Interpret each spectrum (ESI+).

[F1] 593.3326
+++, 50-100%: 180.1020 [C10H14NO2+]. ++, 10-50%: 124.0758 [C7H10NO+], 303.1702 [C17H23N2O3+]. +, 0-10%: 181.1057, 304.1726, 343.1664, 344.1727, 468.2503.
Annotation: [M+H]+ of C33H44N4O6, probably Urobilinogen, CCC1=C(C)C(Cc2[nH]c(Cc3[nH]c(CC4NC(=O)C(C)=C4CC)c(C)c3CCC(=O)O)c(CCC(=O)O)c2C)NC1=O. Class: Tetrapyrroles and derivatives. Estimated probability 0.70. Observed at 299 s.
Chance of each structure for C33H44N4O6 [M+H]+: Urobilinogen, CCC1=C(C)C(Cc2[nH]c(Cc3[nH]c(CC4NC(=O)C(C)=C4CC)c(C)c3CCC(=O)O)c(CCC(=O)O)c2C)NC1=O 0.70; CCC1=C(C)C(Cc2[nH]c(Cc3[nH]c(CC4NC(=O)C(CC)=C4C)c(C)c3CCC(=O)O)c(CCC(=O)O)c2C)NC1=O 0.06; not listed 0.24

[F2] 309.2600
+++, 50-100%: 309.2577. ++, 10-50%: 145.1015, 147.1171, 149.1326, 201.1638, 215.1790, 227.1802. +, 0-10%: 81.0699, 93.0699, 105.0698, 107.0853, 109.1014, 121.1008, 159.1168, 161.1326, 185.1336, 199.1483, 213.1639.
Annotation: Low-mass fragments fit 149.1326 C11H17+, 121.1008 C9H13+, 109.1014 C8H13+, 107.0853 C8H11+, 105.0698 C8H9+, 93.0699 C7H9+, 81.0699 C6H9+. Formula: undetermined. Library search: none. Observed at 321 s.

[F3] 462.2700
+++, 50-100%: 126.0222 [C2H8NO3S+], 337.2527 [C24H33O+]. ++, 10-50%: 159.1165 [C12H15+], 208.0640 [C7H14NO4S+], 209.1333 [C16H17+], 213.1656, 227.1436 [C16H19O+], 227.1792 [C17H23+], 319.2433 [C24H31+], 462.2701 [precursor]. +, 0-10%: 93.0702 [C7H9+], 157.1017 [C12H13+], 197.1319 [C15H17+], 199.1483 [C15H19+], 201.1632 [C15H21+], 206.0526, 223.1507, 241.1956 [C18H25+].
Annotation: Best ion formula, uncertain: C26H40NO4S+. Estimated probability 0.64. Observed at 314 s.

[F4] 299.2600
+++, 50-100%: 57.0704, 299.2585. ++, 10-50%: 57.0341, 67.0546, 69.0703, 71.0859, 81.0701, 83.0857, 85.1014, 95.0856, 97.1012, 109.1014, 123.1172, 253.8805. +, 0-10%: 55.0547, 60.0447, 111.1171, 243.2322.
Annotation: Low-mass fragments fit 123.1172 C9H15+, 111.1171 C8H15+, 109.1014 C8H13+, 97.1012 C7H13+, 95.0856 C7H11+, 85.1014 C6H13+, 83.0857 C6H11+, 81.0701 C6H9+, 71.0859 C5H11+, 69.0703 C5H9+, 67.0546 C5H7+, 60.0447 C2H6NO+, 57.0704 C4H9+, 57.0341 C3H5O+, 55.0547 C4H7+. Formula: undetermined. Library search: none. Observed at 338 s.

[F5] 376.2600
+++, 50-100%: 376.2601 [precursor]. ++, 10-50%: 57.0704 [C4H9+], 293.1851 [C16H25N2O3+], 302.1855 [C17H24N3O2+]. +, 0-10%: 53.9487, 62.0337, 92.0011, 117.1450, 209.1291 [C11H17N2O2+], 275.1758 [C16H23N2O2+], 292.2027 [C16H26N3O2+], 357.2767.
Annotation: [M+H]+ of C21H33N3O3, probably CC(C)(C)C(=O)Nc1cc(NC(=O)C(C)(C)C)cc(NC(=O)C(C)(C)C)c1. Estimated probability 0.75. Observed at 316 s.
Chance of each structure for C21H33N3O3 [M+H]+: CC(C)(C)C(=O)Nc1cc(NC(=O)C(C)(C)C)cc(NC(=O)C(C)(C)C)c1 0.75; not listed 0.25

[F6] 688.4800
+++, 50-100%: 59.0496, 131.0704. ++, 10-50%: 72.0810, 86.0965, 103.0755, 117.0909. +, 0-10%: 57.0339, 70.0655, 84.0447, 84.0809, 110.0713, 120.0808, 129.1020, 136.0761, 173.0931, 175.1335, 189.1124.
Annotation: Low-mass fragments fit 131.0704 C6H11O3+, 120.0808 C8H10N+, 117.0909 C6H13O2+, 103.0755 C5H11O2+, 86.0965 C5H12N+, 84.0809 C5H10N+, 72.0810 C4H10N+, 70.0655 C4H8N+, 59.0496 C3H7O+. Often a marker: 86.0965 (leucine or isoleucine immonium); isomers are possible. Formula: undetermined. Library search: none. Observed at 332 s.

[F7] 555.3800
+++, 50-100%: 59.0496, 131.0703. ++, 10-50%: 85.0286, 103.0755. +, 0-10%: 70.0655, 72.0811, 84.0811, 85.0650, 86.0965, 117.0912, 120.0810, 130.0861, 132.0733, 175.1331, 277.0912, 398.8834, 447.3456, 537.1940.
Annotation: Low-mass fragments fit 131.0703 C6H11O3+, 117.0912 C6H13O2+, 103.0755 C5H11O2+, 86.0965 C5H12N+, 85.0286 C4H5O2+, 59.0496 C3H7O+. Candidate ion formulas, none certain: C33H51N2O5+ (score 0.32, explains 84%). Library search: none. Observed at 297 s.

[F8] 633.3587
+++, 50-100%: 85.0285 [C4H5O2+]. ++, 10-50%: 60.0813 [C3H10N+], 67.0545 [C5H7+], 72.0812 [C4H10N+], 81.0699 [C6H9+], 84.0809 [C5H10N+], 86.0964 [C5H12N+], 93.0699 [C7H9+], 107.0855 [C8H11+], 122.0272, 130.0862 [C6H12NO2+], 144.1023 [C7H14NO2+], 633.3588 [precursor]. +, 0-10%: 70.0656 [C4H8N+], 91.0541 [C7H7+], 120.0810 [C8H10N+], 131.0858 [C10H11+], 305.7160.
Annotation: Best ion formula, uncertain: C31H49N6O8+. The call may need more than this one scan. Estimated probability 0.70. Observed at 333 s.

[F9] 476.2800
+++, 50-100%: 62.0605 [C2H8NO+], 335.2574 [C21H35O3+]. ++, 10-50%: 67.0548 [C5H7+], 81.0701 [C6H9+], 93.0699 [C7H9+], 95.0857 [C7H11+], 435.1822. +, 0-10%: 79.0543 [C6H7+], 105.0694 [C8H9+], 107.0857 [C8H11+], 119.0855 [C9H11+], 147.1158, 172.9521, 248.2685, 261.2209 [C18H29O+], 304.2636 [C20H34NO+], 336.2638, 460.2301.
Annotation: A weak lead: LPE 18:3, C23H42NO7P, [M+H]+. Estimated probability 0.52. Observed at 340 s.

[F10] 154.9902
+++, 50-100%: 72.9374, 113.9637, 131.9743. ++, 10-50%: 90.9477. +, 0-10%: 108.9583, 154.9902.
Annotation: Reads as inorganic or metal-containing ion. Estimated probability 0.80. Observed at 296 s.

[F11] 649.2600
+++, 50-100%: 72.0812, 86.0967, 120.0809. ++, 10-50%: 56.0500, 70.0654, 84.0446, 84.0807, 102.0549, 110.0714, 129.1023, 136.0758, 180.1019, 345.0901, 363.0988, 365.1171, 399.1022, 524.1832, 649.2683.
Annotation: Low-mass fragments fit 136.0758 C8H10NO+, 129.1023 C6H13N2O+, 120.0809 C8H10N+, 110.0714 C5H8N3+, 102.0549 C4H8NO2+, 86.0967 C5H12N+, 84.0807 C5H10N+, 84.0446 C4H6NO+, 72.0812 C4H10N+, 70.0654 C4H8N+, 56.0500 C3H6N+. Often a marker: 136.0758 (tyrosine immonium), 120.0809 (phenylalanine immonium), 110.0714 (histidine immonium); isomers are possible. Formula: undetermined. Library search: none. Observed at 304 s.

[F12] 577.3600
+++, 50-100%: 505.3353 [C25H46N4NaO5+], 577.3568 [precursor]. +, 0-10%: 70.0654 [C4H8N+], 72.0810 [C4H10N+], 84.0443, 84.0808, 86.0966 [C5H12N+], 110.0718, 118.1532, 120.0811, 129.1022, 136.0762, 238.1039, 335.9519, 493.9029, 506.3396.
Annotation: Best ion formula, uncertain: C28H50N4NaO7+. The call may need more than this one scan. Estimated probability 0.53. Observed at 296 s.

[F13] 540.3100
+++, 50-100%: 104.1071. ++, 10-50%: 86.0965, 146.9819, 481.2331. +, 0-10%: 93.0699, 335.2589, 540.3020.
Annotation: Low-mass fragments fit 104.1071 C5H14NO+, 86.0965 C5H12N+. Often a marker: 104.1071 (choline); isomers are possible. Formula: undetermined. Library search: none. Observed at 340 s.

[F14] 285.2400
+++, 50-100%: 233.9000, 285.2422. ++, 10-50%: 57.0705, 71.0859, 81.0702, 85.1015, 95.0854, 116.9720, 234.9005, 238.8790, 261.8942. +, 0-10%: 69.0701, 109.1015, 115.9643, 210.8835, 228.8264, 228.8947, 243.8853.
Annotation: Best ion formula, uncertain: C17H33O3+. Observed at 334 s.

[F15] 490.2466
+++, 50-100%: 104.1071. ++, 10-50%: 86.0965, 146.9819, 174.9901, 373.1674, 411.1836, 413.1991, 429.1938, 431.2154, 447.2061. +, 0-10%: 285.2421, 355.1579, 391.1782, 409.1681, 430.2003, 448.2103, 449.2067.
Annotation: Low-mass fragments fit 104.1071 C5H14NO+, 86.0965 C5H12N+. Often a marker: 104.1071 (choline); isomers are possible. Formula: undetermined. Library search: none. Observed at 342 s.

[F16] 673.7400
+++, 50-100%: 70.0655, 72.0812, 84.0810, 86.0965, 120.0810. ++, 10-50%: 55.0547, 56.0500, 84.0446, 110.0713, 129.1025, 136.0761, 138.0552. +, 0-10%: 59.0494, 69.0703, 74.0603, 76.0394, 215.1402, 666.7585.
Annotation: Low-mass fragments fit 138.0552 C7H8NO2+, 136.0761 C8H10NO+, 129.1025 C6H13N2O+, 120.0810 C8H10N+, 110.0713 C5H8N3+, 86.0965 C5H12N+, 84.0810 C5H10N+, 84.0446 C4H6NO+, 76.0394 C2H6NO2+, 74.0603 C3H8NO+, 72.0812 C4H10N+, 70.0655 C4H8N+, 69.0703 C5H9+, 59.0494 C3H7O+, 56.0500 C3H6N+, 55.0547 C4H7+. Often a marker: 136.0761 (tyrosine immonium), 120.0810 (phenylalanine immonium), 110.0713 (histidine immonium); isomers are possible. Formula: undetermined. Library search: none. Observed at 328 s.

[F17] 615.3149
+++, 50-100%: 202.0839 [C10H13NNaO2+], 313.1519. ++, 10-50%: 86.0965 [C5H12N+], 146.0577 [C7H9NNaO+], 325.1526 [C17H22N2NaO3+]. +, 0-10%: 70.0653 [C4H8N+], 72.0810 [C4H10N+], 84.0808 [C5H10N+], 129.1023 [C6H13N2O+], 147.0651, 188.0686, 190.0838, 203.0875, 314.1545, 490.2283, 615.3147 [precursor].
Annotation: Tentatively Urobilinogen, CCC1=C(C)C(Cc2[nH]c(Cc3[nH]c(CC4NC(=O)C(C)=C4CC)c(C)c3CCC(=O)O)c(CCC(=O)O)c2C)NC1=O (C33H44N4O6, [M+Na]+). Class: Tetrapyrroles and derivatives. Estimated probability 0.55. Observed at 300 s.
Chance of each structure for C33H44N4O6 [M+Na]+: Urobilinogen, CCC1=C(C)C(Cc2[nH]c(Cc3[nH]c(CC4NC(=O)C(C)=C4CC)c(C)c3CCC(=O)O)c(CCC(=O)O)c2C)NC1=O 0.55; CCC1=C(C)C(Cc2[nH]c(Cc3[nH]c(CC4NC(=O)C(CC)=C4C)c(C)c3CCC(=O)O)c(CCC(=O)O)c2C)NC1=O 0.10; not listed 0.35

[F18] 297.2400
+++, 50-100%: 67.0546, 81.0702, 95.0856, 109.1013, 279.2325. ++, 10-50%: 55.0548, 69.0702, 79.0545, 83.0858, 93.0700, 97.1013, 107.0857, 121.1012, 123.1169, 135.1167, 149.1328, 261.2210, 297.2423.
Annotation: Low-mass fragments fit 97.1013 C7H13+, 95.0856 C7H11+, 93.0700 C7H9+, 83.0858 C6H11+, 81.0702 C6H9+, 79.0545 C6H7+, 69.0702 C5H9+, 67.0546 C5H7+, 55.0548 C4H7+. Formula: undetermined. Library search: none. Observed at 317 s.

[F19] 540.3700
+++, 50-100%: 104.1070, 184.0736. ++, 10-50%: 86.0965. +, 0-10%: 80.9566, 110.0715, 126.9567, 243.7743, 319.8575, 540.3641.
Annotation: Low-mass fragments fit 104.1070 C5H14NO+, 86.0965 C5H12N+. Often a marker: 104.1070 (choline); isomers are possible. Candidate ion formulas, none certain: C33H50NO5+ (score 0.09, explains 73%). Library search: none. Observed at 327 s.

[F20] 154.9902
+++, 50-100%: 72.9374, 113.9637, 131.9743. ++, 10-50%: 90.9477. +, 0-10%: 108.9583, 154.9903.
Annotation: Reads as inorganic or metal-containing ion. Estimated probability 0.80. Observed at 327 s.

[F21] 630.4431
+++, 50-100%: 59.0497 [C3H7O+], 131.0705 [C6H11O3+]. ++, 10-50%: 72.0813, 86.0966, 103.0755 [C5H11O2+]. +, 0-10%: 70.0654, 84.0445, 84.0810, 110.0715, 117.0911 [C6H13O2+], 120.0812, 129.1025, 132.0733, 136.0757, 189.1122.
Annotation: Best ion formula, uncertain: C30H64NO12+. Estimated probability 0.57. Observed at 316 s.
Chance of each structure for C30H60O12 [M+NH4]+: CC(O)COC(C)COC(C)COC(C)COC(C)COC(C)COC(C)COC(C)COC(C)COC(C)C(=O)O (in silico) 0.07; CC(O)COC(C)COC(C)COC(C)COC(C)COC(C)COC(C)COC(C)COC(C)COCCC(=O)O 0.04; not listed 0.89

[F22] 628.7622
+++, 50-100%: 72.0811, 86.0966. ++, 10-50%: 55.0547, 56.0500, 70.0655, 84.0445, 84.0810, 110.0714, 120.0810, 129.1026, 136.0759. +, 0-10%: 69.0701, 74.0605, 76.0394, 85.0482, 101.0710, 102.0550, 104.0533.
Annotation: Low-mass fragments fit 136.0759 C8H10NO+, 129.1026 C6H13N2O+, 120.0810 C8H10N+, 110.0714 C5H8N3+, 102.0550 C4H8NO2+, 101.0710 C4H9N2O+, 86.0966 C5H12N+, 84.0810 C5H10N+, 84.0445 C4H6NO+, 74.0605 C3H8NO+, 72.0811 C4H10N+, 70.0655 C4H8N+, 69.0701 C5H9+, 56.0500 C3H6N+, 55.0547 C4H7+. Often a marker: 136.0759 (tyrosine immonium), 120.0810 (phenylalanine immonium), 110.0714 (histidine immonium); isomers are possible. Formula: undetermined. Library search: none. Observed at 287 s.

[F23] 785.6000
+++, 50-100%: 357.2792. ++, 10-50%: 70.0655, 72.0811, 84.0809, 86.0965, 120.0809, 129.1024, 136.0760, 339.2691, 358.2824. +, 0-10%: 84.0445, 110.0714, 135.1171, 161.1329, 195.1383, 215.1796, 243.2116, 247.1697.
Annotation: Low-mass fragments fit 161.1329 C12H17+, 136.0760 C8H10NO+, 135.1171 C10H15+, 129.1024 C6H13N2O+, 120.0809 C8H10N+, 110.0714 C5H8N3+, 86.0965 C5H12N+, 84.0809 C5H10N+, 84.0445 C4H6NO+, 72.0811 C4H10N+, 70.0655 C4H8N+. Often a marker: 120.0809 (phenylalanine immonium), 84.0809 (lysine or pipecolate immonium), 70.0655 (proline immonium); isomers are possible. Formula: undetermined. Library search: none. Observed at 341 s.

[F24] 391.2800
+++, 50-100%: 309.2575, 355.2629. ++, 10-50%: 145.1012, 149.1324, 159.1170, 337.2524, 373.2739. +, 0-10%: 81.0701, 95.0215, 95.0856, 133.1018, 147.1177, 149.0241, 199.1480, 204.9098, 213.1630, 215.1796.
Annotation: Low-mass fragments fit 159.1170 C12H15+, 149.1324 C11H17+, 145.1012 C11H13+, 133.1018 C10H13+, 95.0856 C7H11+, 81.0701 C6H9+. Formula: undetermined. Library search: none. Observed at 320 s.

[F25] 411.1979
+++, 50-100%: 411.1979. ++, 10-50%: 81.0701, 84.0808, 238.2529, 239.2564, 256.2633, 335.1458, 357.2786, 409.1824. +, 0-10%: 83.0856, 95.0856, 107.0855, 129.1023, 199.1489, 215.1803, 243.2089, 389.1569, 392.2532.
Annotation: Low-mass fragments fit 129.1023 C6H13N2O+, 107.0855 C8H11+, 95.0856 C7H11+, 84.0808 C5H10N+, 83.0856 C6H11+, 81.0701 C6H9+. Often a marker: 84.0808 (lysine or pipecolate immonium); isomers are possible. Candidate ion formulas, none certain: C17H35N2O5S2+ (score 0.21, explains 74%). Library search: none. Observed at 342 s.

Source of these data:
Source: Mus musculus
MS platform: Q Exactive
Study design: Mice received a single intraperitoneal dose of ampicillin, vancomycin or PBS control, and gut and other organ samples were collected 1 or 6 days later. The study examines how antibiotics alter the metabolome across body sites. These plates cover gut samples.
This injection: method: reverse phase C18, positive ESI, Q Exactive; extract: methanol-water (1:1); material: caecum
Study: ABX 3D Mouse Plates 1-16
